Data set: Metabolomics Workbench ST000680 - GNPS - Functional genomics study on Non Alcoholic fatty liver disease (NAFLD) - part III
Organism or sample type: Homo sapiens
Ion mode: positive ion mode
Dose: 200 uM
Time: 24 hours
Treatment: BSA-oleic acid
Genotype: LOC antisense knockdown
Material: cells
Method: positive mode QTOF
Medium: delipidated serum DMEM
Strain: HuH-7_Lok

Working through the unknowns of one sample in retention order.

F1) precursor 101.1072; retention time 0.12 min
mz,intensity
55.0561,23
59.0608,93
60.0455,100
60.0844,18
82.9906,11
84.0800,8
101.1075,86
Likely formula C5H12N2 ([M+H]+, ion C5H13N2+).

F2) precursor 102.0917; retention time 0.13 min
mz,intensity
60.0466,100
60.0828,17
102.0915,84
Best ion formula, uncertain: C5H12NO+.

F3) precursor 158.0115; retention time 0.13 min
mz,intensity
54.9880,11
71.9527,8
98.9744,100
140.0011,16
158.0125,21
Reads as inorganic or metal-containing ion. Estimated probability 0.80.

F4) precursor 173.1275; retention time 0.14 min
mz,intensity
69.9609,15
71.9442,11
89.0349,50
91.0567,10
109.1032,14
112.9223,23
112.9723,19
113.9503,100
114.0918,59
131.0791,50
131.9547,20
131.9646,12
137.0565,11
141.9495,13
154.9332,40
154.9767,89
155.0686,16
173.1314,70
Losses from the precursor: C3H6 to 131.0791. Low-mass fragments fit 114.0918 C6H12NO+.

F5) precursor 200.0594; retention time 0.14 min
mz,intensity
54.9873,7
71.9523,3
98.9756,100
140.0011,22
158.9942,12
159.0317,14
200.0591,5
Reads as calcium adduct ion (CaC7H14NO3+). Estimated probability 0.58.

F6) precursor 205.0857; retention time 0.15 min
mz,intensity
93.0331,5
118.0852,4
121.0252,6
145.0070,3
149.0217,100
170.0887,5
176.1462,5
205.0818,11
The ion is C12H13O3+. A better scan would help confirm this. Much of the strong signal is not assigned to this ion.

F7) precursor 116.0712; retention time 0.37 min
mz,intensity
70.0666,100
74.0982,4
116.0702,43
The ion is C5H10NO2+. A better scan would help confirm this.

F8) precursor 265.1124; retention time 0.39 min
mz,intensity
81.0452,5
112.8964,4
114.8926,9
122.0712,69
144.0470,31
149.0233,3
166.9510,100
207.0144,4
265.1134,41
The ion is C12H17N4OS+. Likely class: Diazines. Estimated probability 1.00.
Fragment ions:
- 81.0452: C4H5N2+
- 122.0712: C6H8N3+
- 144.0470: C6H10NOS+
- 265.1134: C12H17N4OS+ precursor

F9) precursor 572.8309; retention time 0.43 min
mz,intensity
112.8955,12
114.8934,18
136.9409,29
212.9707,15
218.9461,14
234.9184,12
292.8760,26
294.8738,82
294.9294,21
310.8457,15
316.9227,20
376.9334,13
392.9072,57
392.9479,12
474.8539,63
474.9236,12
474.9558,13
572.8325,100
Reads as inorganic or metal-containing ion. Estimated probability 0.80.

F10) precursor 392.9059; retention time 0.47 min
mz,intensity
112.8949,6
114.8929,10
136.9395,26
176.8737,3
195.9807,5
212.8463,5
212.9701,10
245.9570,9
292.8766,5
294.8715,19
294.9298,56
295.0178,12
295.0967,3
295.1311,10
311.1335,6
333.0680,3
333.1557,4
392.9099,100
Reads as inorganic or metal-containing ion. Estimated probability 0.80.

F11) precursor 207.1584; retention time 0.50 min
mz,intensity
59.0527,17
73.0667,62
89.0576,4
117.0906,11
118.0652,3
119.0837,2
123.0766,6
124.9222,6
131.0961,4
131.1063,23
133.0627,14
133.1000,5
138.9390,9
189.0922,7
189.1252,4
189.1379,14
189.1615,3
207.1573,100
Best ion formula, uncertain: C10H23O4+. This spectrum alone may not be enough to confirm it.

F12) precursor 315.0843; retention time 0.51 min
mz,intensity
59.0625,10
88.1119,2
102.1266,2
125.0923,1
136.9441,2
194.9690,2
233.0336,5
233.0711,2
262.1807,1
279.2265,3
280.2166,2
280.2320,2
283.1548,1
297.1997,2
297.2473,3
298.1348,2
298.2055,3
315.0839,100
Low-mass fragments fit 102.1266 C6H16N+, 88.1119 C5H14N+.

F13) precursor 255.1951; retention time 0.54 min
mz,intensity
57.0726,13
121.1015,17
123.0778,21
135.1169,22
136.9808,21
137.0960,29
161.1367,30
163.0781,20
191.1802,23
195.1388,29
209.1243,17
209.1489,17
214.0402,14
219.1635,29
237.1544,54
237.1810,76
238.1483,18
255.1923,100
Low-mass fragments fit 135.1169 C10H15+, 121.1015 C9H13+.

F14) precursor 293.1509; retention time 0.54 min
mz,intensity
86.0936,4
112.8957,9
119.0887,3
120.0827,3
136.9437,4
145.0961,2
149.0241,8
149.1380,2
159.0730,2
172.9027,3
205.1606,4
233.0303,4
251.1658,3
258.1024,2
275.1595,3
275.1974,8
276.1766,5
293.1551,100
Low-mass fragments fit 145.0961 C6H13N2O2+.

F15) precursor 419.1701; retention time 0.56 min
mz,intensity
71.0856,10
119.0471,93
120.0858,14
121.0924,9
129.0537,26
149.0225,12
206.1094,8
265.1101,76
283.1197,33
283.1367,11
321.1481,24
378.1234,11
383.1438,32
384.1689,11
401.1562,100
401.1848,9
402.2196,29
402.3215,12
Best ion formula, uncertain: C22H27O8+.

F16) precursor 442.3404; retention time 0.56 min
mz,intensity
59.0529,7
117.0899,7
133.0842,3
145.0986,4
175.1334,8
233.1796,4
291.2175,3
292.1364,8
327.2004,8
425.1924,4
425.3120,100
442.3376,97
Losses from the precursor: NH3 to 425.3120.

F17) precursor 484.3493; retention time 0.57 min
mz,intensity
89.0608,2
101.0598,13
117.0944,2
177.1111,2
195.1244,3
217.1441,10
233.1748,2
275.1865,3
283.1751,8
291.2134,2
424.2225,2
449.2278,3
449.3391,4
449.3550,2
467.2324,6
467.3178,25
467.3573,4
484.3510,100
Formula candidates: C23H50NO9+, score 0.22.

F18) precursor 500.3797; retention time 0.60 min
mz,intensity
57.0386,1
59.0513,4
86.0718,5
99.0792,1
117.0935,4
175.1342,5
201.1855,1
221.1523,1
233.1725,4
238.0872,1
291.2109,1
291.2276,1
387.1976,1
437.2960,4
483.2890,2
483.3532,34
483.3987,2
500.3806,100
[M+NH4]+ of C24H50O9; a weak lead is PPG (8), CC(O)COC(C)COC(C)COC(C)COC(C)COC(C)COC(C)COC(C)CO or something close to it. Likely class: Organooxygen compounds. Estimated probability 0.64.
Candidates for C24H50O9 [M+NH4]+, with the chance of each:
- PPG (8), CC(O)COC(C)COC(C)COC(C)COC(C)COC(C)COC(C)COC(C)CO (19%)
- CC(O)COC(C)COC(C)COC(C)COCC(C)OCC(C)OCC(C)OCC(C)O (7%)
- OCCCOCCCOCCCOCCCOCCCOCCCOCCCOCCCO (6%)
- not listed (68%)
Fragment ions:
- 175.1342: C12H17N+•
- 483.3532: C24H51O9+ (loss of NH3)
- 500.3806: C24H54NO9+ precursor

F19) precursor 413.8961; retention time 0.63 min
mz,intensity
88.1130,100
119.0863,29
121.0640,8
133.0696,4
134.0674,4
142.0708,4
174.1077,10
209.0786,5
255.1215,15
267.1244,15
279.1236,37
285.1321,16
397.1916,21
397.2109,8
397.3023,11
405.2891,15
Low-mass fragments fit 119.0863 C9H11+, 88.1130 C5H14N+.

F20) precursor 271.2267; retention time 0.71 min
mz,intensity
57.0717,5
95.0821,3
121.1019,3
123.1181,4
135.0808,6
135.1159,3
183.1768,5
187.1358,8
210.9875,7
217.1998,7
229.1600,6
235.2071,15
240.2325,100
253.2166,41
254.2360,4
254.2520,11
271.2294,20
Likely formula C16H30O3 ([M+H]+, ion C16H31O3+).

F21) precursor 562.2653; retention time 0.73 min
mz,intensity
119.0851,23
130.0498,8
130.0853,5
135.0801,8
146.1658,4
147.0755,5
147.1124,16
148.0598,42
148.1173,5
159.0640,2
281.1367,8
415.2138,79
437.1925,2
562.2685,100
Low-mass fragments fit 147.1124 C6H15N2O2+, 147.0755 C5H11N2O3+, 130.0498 C5H8NO3+, 119.0851 C9H11+.

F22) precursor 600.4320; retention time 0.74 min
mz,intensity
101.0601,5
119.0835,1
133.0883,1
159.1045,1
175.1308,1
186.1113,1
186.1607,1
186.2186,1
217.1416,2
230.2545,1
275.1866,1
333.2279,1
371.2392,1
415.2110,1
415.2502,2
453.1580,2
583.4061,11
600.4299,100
Losses from the precursor: NH3 to 583.4061. Low-mass fragments fit 101.0601 C5H9O2+.

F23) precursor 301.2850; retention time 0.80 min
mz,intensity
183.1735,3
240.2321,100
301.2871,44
Likely lauramidopropyl dimethylamine oxide, CCCCCCCCCCCC(=O)NCCC[N+](C)(C)[O-] or a close isomer (C17H36N2O2, [M+H]+). Likely class: Fatty Acyls. Estimated probability 0.77.
Candidates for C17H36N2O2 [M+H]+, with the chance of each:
- lauramidopropyl dimethylamine oxide, CCCCCCCCCCCC(=O)NCCC[N+](C)(C)[O-] (77%)
- not listed (23%)
Fragment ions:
- 240.2321: C15H30NO+ (loss of C2H7NO)
- 301.2871: C17H37N2O2+ precursor

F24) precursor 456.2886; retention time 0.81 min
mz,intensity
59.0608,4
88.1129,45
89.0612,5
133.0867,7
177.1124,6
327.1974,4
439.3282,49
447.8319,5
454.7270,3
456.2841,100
Low-mass fragments fit 133.0867 C6H13O3+, 88.1129 C5H14N+, 59.0608 C2H7N2+.

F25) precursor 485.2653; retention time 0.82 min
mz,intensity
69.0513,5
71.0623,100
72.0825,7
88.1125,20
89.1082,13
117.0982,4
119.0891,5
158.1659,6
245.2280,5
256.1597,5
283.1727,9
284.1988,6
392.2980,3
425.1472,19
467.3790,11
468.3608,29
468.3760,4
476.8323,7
Low-mass fragments fit 158.1659 C8H20N3+, 89.1082 C4H13N2+, 88.1125 C5H14N+.
